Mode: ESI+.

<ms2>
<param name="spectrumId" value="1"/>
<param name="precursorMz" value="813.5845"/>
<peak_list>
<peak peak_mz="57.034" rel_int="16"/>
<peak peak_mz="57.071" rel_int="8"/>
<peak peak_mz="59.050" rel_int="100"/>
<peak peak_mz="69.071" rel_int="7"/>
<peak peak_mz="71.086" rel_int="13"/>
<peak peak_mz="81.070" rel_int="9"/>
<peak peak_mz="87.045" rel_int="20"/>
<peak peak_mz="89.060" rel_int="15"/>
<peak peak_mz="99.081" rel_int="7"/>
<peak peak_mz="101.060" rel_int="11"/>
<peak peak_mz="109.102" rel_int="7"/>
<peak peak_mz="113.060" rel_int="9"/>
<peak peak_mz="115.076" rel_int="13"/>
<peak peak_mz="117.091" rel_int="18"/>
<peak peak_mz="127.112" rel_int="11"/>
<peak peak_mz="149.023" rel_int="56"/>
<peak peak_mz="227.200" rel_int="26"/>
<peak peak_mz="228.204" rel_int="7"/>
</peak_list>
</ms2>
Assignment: Small ions: 87.045 C4H7O2+, 59.050 C3H7O+, 57.034 C3H5O+. It comes off at 45.4 min.

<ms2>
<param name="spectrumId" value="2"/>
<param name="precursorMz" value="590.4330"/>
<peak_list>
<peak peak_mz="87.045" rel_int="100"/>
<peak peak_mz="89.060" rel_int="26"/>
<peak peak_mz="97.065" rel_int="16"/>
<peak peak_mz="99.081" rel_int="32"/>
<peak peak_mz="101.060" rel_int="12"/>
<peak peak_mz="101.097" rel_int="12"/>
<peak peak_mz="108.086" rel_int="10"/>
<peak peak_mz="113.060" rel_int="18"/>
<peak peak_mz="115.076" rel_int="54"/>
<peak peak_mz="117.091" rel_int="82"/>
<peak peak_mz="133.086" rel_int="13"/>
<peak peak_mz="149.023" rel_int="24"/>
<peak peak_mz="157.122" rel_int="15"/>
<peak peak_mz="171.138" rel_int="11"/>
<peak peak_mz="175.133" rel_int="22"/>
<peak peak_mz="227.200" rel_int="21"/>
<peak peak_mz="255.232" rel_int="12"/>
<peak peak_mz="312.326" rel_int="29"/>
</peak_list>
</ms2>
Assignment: Small ions: 89.060 C4H9O2+, 87.045 C4H7O2+. Commonly read as 89.060 (polyethylene glycol unit), though other structures fit. It comes off at 45.4 min.

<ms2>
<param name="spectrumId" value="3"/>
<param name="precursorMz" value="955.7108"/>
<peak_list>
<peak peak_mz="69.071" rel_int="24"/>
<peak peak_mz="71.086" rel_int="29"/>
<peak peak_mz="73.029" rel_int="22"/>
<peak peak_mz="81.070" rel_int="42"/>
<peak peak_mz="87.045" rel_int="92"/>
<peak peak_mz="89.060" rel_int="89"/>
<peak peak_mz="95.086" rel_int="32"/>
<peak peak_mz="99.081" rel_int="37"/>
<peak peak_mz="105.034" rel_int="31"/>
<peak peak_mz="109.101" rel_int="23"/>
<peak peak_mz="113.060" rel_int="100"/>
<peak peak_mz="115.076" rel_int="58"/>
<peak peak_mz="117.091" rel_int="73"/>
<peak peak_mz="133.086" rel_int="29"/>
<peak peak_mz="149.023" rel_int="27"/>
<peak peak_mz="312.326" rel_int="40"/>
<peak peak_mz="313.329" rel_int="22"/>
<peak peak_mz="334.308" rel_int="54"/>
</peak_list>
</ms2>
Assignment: Small ions: 89.060 C4H9O2+, 87.045 C4H7O2+, 71.086 C5H11+. Commonly read as 89.060 (polyethylene glycol unit), though other structures fit. It comes off at 45.4 min.

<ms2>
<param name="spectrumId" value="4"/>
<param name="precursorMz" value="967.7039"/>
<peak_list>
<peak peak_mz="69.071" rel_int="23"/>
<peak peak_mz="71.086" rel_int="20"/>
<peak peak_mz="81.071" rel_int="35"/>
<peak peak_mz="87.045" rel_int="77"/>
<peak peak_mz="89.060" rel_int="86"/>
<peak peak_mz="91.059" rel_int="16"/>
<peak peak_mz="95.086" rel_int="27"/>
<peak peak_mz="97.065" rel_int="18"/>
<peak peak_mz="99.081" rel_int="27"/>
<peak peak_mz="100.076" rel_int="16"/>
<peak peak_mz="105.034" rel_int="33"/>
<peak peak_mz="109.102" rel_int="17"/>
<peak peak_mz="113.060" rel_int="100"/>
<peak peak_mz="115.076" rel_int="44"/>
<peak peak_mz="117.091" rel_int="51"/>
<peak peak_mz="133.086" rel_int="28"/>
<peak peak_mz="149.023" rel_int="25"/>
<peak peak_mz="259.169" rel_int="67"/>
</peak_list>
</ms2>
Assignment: Small ions: 89.060 C4H9O2+, 87.045 C4H7O2+, 81.071 C6H9+. Commonly read as 89.060 (polyethylene glycol unit), though other structures fit. It comes off at 45.4 min.

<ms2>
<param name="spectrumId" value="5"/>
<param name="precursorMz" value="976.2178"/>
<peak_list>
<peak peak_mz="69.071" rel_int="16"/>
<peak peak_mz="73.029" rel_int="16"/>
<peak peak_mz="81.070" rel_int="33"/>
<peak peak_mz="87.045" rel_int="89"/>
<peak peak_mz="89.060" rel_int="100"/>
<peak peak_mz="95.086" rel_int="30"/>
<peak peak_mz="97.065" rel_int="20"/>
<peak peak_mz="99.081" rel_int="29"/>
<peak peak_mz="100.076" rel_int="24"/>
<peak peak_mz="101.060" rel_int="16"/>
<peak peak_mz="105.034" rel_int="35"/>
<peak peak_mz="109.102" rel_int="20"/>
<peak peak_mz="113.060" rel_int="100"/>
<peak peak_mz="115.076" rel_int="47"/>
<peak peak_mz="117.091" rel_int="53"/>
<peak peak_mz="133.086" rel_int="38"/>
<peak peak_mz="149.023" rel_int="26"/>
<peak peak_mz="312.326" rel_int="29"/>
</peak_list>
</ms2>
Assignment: Small ions: 89.060 C4H9O2+, 87.045 C4H7O2+, 69.071 C5H9+. Commonly read as 89.060 (polyethylene glycol unit), though other structures fit. It comes off at 45.4 min.

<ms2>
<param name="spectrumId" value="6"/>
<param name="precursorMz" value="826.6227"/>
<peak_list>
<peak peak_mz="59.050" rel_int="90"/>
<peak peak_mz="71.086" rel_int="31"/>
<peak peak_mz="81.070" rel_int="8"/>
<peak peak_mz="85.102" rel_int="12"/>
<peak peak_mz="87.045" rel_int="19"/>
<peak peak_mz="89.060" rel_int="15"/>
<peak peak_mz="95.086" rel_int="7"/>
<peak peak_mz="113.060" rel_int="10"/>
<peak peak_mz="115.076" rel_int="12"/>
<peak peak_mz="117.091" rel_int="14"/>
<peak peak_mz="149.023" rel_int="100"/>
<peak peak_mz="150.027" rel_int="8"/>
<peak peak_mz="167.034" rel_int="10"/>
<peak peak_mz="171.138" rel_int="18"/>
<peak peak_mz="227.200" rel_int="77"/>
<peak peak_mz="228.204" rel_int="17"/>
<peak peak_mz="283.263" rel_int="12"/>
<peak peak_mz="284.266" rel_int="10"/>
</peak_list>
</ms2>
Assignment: Small ions: 87.045 C4H7O2+, 71.086 C5H11+, 59.050 C3H7O+. It comes off at 45.5 min.

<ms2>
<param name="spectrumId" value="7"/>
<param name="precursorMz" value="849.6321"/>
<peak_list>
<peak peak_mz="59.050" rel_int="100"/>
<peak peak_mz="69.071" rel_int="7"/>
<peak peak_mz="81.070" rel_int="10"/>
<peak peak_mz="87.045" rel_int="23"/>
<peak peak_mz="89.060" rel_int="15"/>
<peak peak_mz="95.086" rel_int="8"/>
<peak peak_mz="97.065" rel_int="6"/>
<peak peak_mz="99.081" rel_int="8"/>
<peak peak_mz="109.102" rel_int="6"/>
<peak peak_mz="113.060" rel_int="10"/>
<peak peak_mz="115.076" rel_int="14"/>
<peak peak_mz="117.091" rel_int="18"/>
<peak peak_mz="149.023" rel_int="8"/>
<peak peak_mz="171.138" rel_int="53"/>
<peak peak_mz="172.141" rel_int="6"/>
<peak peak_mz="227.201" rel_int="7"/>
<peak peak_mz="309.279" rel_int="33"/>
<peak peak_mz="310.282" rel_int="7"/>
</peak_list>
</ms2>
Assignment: Small ions: 89.060 C4H9O2+, 87.045 C4H7O2+, 59.050 C3H7O+. It comes off at 45.6 min.

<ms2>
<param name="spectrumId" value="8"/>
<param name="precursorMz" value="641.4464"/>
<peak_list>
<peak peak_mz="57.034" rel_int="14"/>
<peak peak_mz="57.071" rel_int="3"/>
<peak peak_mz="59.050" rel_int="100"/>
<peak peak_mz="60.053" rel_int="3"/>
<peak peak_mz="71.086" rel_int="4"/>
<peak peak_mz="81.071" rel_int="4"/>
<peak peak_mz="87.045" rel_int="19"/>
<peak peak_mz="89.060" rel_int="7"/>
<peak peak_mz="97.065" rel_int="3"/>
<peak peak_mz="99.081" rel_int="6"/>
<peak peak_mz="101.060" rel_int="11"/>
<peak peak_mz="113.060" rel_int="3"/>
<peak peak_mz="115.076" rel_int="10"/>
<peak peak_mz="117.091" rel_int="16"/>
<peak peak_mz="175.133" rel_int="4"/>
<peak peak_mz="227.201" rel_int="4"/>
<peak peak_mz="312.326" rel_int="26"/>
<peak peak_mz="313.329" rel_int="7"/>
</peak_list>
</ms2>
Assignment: Assigned ions: 87.045 C4H7O2+, 59.050 C3H7O+. Ion formula probably C39H61O7+. It comes off at 45.6 min.

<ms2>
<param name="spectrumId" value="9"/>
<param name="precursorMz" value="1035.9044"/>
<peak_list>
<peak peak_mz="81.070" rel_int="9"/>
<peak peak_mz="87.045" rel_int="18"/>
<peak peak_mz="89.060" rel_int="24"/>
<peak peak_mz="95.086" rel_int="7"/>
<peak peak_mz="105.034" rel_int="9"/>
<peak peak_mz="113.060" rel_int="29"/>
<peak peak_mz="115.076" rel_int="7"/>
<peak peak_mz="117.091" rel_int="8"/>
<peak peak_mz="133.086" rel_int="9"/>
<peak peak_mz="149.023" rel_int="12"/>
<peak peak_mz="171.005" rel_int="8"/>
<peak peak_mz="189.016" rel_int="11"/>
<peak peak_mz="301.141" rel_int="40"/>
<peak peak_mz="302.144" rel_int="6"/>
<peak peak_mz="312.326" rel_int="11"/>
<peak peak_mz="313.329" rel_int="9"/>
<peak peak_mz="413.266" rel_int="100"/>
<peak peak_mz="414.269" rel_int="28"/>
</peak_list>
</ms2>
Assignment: Small ions: 89.060 C4H9O2+, 87.045 C4H7O2+, 81.070 C6H9+. Commonly read as 89.060 (polyethylene glycol unit), though other structures fit. It comes off at 45.6 min.

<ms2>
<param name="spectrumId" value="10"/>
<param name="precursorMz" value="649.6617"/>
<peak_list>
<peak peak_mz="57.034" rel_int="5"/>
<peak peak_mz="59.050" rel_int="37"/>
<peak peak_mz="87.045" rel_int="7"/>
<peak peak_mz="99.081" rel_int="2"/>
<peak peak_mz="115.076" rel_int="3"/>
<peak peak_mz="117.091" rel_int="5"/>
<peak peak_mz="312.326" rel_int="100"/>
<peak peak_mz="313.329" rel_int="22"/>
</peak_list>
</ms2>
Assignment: Small ions: 87.045 C4H7O2+, 59.050 C3H7O+, 57.034 C3H5O+. Formula candidates: C42H85N2O2+, score 0.22. It comes off at 45.6 min.

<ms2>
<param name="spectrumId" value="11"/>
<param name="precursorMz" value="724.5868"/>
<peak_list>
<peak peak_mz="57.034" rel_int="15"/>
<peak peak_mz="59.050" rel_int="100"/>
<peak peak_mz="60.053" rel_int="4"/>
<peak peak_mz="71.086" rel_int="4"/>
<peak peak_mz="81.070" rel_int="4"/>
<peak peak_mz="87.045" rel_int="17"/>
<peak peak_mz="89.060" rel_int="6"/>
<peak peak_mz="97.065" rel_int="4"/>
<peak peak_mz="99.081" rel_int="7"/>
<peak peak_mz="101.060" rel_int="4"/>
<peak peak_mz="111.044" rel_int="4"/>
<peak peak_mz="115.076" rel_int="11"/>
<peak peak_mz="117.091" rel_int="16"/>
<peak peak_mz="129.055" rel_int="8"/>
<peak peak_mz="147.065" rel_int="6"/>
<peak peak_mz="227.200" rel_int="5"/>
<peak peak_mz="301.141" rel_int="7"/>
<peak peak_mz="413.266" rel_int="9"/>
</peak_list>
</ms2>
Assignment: Small ions: 87.045 C4H7O2+, 59.050 C3H7O+, 57.034 C3H5O+. Formula candidates: C39H83NO8P+, score 0.14; C46H78NO5+, score 0.14. It comes off at 45.7 min.

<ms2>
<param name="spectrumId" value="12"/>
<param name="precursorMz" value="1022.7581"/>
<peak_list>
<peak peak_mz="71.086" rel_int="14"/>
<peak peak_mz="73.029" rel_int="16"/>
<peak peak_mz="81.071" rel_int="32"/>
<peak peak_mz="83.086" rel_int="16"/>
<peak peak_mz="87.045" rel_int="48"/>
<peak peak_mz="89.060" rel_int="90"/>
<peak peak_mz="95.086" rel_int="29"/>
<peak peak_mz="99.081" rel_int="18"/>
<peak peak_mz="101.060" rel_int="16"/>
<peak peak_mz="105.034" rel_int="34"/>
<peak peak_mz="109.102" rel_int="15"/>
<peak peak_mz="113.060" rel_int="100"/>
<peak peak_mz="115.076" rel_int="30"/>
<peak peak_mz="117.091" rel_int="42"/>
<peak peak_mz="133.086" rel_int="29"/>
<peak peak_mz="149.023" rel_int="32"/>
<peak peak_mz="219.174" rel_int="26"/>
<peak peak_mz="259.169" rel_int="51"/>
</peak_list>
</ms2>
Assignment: Ion formula probably C51H108NO18+. The call may need more than this one scan. It comes off at 45.7 min.

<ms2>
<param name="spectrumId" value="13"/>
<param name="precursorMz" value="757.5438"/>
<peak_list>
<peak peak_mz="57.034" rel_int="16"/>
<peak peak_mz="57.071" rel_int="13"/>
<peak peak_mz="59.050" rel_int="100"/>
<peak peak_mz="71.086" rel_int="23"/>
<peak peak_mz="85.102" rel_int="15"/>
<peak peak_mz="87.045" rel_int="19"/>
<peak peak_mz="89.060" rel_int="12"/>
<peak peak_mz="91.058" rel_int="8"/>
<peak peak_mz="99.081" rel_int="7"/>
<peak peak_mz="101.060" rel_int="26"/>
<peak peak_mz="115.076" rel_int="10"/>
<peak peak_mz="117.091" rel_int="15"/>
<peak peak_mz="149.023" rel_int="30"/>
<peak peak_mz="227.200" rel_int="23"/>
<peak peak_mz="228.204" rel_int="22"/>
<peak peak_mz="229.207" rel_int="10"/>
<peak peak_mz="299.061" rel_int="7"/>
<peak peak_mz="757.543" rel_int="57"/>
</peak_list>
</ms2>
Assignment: Small ions: 87.045 C4H7O2+, 71.086 C5H11+, 59.050 C3H7O+. It comes off at 45.7 min.

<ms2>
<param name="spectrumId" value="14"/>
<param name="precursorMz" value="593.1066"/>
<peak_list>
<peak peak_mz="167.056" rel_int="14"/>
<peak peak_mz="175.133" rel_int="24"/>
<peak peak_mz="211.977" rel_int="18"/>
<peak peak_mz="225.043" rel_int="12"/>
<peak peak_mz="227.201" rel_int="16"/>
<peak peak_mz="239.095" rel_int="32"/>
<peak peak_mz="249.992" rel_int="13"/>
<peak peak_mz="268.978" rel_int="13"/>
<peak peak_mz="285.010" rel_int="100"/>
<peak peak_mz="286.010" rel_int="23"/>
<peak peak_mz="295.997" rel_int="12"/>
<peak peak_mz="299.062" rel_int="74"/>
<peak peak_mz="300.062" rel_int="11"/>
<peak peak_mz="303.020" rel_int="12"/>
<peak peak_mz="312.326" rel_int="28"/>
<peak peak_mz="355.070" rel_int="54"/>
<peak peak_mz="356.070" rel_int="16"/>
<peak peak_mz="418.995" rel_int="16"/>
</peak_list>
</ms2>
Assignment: Likely siloxane background ion. It comes off at 45.7 min.

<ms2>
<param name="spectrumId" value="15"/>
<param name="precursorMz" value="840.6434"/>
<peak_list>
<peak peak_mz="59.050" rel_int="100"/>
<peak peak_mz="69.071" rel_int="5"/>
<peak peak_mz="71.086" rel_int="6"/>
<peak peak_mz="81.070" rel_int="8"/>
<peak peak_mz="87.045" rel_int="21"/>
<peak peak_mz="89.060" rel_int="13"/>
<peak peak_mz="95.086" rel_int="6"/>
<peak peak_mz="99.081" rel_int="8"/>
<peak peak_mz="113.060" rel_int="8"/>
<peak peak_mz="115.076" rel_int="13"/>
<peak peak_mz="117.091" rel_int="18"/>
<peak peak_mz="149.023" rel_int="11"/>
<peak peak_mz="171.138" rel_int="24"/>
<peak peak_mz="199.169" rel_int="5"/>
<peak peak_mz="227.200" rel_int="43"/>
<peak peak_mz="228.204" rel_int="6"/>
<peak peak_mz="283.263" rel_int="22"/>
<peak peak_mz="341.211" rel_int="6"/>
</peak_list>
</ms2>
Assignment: Fragments: 283.263 C18H35O2+, 227.200 C14H27O2+, 171.138 C10H19O2+, 59.050 C3H7O+. Ion formula probably C44H90NO13+. It comes off at 45.7 min.
Ranked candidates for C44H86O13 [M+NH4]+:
  CCCCCCCCCCCC(=O)OCCOCCOCCOCCOCCOCCOCCOCCOCCOCCOC(=O)CCCCCCCCCCC (0.29)
  not listed (0.71)

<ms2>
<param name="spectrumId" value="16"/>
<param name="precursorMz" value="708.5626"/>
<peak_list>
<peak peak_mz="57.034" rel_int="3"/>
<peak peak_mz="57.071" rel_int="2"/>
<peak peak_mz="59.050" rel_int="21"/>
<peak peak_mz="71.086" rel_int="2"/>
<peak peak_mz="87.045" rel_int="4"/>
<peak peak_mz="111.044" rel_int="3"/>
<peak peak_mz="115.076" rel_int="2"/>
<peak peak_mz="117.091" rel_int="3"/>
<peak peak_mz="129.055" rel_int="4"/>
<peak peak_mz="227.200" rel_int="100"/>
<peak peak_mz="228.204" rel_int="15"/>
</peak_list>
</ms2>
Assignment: Main product ions: 227.200 C14H27O2+, 129.055 C6H9O3+, 59.050 C3H7O+. Ion formula probably C38H78NO10+. It comes off at 45.8 min.
Ranked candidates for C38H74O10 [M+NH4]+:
  CCCCCCCCCCCC(=O)OCCOCCOCCOCCOCCOCCOCCOC(=O)CCCCCCCCCCC (0.30)
  not listed (0.70)

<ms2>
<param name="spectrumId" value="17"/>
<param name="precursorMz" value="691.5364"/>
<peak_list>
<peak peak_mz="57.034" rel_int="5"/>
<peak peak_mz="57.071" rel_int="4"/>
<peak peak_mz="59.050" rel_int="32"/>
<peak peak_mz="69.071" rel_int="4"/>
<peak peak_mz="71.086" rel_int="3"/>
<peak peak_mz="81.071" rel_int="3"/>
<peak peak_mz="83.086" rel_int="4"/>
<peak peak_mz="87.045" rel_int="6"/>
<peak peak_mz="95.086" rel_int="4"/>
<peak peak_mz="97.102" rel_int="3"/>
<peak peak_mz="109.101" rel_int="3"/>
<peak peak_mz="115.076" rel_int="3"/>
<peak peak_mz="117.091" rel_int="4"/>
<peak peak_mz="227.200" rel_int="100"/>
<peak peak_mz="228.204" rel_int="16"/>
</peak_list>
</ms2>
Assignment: Small ions: 87.045 C4H7O2+, 59.050 C3H7O+, 57.034 C3H5O+. Formula candidates: C38H75O10+, score 0.12. It comes off at 45.8 min.

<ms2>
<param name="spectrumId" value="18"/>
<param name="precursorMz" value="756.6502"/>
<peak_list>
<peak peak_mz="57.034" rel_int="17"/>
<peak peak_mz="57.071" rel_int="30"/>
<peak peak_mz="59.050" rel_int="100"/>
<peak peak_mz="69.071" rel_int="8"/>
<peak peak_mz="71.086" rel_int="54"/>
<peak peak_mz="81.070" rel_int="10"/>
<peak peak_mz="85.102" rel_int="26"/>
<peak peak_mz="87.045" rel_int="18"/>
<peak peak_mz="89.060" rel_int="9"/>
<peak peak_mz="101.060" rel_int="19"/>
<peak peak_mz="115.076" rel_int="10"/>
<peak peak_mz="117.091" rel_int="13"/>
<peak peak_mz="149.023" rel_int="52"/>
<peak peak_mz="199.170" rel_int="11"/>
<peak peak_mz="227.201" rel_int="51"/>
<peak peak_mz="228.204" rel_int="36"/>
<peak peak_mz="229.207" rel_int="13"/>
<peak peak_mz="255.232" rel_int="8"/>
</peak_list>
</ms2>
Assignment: Small ions: 71.086 C5H11+, 59.050 C3H7O+, 57.071 C4H9+. It comes off at 45.8 min.

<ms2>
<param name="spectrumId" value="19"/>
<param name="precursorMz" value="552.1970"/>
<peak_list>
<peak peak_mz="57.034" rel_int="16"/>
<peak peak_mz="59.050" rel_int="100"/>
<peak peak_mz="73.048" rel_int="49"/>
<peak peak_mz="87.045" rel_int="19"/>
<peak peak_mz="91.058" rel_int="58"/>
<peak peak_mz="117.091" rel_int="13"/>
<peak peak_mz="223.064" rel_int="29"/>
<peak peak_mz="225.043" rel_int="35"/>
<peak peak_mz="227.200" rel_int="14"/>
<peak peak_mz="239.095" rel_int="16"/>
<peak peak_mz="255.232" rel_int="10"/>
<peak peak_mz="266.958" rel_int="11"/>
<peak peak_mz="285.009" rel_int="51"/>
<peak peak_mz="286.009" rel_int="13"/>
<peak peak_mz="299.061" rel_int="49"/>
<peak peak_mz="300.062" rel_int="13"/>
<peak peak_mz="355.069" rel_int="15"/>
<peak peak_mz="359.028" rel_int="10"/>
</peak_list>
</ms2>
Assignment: Small ions: 87.045 C4H7O2+, 59.050 C3H7O+, 57.034 C3H5O+. It comes off at 45.8 min.

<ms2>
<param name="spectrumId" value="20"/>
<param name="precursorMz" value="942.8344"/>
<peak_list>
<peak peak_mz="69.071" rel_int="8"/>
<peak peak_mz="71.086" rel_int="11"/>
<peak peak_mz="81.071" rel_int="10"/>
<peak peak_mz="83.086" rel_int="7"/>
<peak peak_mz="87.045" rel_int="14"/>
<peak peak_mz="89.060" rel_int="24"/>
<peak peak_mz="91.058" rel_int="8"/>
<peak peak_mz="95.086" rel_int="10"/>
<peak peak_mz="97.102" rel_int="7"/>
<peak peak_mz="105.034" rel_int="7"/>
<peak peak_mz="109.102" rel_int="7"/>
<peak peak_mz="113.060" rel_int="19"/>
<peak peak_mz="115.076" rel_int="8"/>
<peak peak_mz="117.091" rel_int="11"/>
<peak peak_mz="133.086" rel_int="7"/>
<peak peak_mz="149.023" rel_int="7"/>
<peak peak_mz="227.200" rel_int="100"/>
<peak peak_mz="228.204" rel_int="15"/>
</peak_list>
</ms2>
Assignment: Small ions: 89.060 C4H9O2+, 87.045 C4H7O2+, 71.086 C5H11+. Commonly read as 89.060 (polyethylene glycol unit), though other structures fit. It comes off at 45.9 min.

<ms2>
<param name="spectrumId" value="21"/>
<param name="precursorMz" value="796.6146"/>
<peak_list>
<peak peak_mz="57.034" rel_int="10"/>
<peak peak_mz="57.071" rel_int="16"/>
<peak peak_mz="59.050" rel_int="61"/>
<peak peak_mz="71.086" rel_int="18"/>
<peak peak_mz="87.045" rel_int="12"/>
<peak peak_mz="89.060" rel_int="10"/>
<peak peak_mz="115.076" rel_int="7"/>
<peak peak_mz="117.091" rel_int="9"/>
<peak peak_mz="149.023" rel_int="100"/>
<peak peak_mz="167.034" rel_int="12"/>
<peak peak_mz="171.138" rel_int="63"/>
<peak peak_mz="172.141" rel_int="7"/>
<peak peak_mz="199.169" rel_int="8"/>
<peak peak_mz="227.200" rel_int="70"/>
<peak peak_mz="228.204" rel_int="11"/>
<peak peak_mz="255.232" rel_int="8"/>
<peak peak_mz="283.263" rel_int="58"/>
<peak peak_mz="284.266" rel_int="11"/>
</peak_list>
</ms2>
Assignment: Ion formula probably C42H86NO12+. The call may need more than this one scan. It comes off at 45.9 min.
Ranked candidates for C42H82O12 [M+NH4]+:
  CCCCCCCCCCCC(=O)OCCOCCOCCOCCOCCOCCOCCOCCOCCOC(=O)CCCCCCCCCCC (0.29)
  not listed (0.71)

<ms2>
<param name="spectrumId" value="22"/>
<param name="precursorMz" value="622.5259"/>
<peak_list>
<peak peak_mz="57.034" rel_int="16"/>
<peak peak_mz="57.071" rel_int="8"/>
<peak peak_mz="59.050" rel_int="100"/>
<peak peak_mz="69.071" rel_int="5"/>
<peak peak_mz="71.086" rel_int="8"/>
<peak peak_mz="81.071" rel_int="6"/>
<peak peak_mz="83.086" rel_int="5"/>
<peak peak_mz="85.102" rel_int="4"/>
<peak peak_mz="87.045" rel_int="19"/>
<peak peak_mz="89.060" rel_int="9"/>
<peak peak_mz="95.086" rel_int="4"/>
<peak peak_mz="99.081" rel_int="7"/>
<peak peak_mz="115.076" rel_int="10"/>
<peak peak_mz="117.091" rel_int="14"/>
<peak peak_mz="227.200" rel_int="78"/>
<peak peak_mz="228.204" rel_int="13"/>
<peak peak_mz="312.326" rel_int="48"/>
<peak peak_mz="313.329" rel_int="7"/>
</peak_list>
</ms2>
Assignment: Ion formula probably C34H72NO8+. The call may need more than this one scan. It comes off at 45.9 min.

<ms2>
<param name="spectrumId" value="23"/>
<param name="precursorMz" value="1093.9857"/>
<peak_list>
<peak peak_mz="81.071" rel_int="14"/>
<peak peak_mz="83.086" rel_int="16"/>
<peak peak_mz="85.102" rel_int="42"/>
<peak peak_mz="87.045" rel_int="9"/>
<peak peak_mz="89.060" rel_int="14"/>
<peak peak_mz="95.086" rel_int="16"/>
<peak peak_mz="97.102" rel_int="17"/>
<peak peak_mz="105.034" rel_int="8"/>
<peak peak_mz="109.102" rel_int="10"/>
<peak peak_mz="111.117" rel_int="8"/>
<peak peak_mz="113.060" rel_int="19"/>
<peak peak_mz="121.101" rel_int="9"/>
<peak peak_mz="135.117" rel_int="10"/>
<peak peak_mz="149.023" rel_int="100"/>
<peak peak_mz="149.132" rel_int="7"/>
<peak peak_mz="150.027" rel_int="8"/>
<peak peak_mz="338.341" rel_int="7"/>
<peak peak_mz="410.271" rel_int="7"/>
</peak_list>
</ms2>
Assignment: Small ions: 97.102 C7H13+, 85.102 C6H13+, 83.086 C6H11+. It comes off at 45.9 min.

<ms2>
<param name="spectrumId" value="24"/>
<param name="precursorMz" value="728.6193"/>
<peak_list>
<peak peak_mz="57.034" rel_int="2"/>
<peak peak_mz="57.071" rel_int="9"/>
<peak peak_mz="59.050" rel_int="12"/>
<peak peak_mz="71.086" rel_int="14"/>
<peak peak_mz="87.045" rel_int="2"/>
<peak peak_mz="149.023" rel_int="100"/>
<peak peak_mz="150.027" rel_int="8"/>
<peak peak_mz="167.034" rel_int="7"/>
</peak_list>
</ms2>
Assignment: Small ions: 71.086 C5H11+, 59.050 C3H7O+, 57.071 C4H9+. It comes off at 45.9 min.

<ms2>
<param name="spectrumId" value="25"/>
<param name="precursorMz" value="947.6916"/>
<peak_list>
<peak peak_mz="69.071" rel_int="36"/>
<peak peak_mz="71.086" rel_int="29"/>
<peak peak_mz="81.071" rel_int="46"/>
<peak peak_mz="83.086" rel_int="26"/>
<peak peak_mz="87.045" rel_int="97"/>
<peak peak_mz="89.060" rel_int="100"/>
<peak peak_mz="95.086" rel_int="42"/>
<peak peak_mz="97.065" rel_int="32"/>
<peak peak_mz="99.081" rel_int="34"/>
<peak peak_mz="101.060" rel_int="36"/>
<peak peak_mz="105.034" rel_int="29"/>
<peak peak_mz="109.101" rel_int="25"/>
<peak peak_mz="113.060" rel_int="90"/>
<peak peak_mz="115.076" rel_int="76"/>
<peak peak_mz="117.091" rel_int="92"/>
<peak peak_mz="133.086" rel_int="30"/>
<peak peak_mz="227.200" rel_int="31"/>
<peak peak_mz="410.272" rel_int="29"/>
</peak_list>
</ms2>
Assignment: Small ions: 89.060 C4H9O2+, 87.045 C4H7O2+, 81.071 C6H9+. Commonly read as 89.060 (polyethylene glycol unit), though other structures fit. It comes off at 45.9 min.

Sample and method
Sample origin: Theonella swinhoei
MS platform: Q Exactive
Study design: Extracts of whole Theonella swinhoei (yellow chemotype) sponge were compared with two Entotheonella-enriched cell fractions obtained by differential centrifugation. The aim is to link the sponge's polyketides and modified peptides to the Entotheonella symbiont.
Strain: yellow chemotype
Study: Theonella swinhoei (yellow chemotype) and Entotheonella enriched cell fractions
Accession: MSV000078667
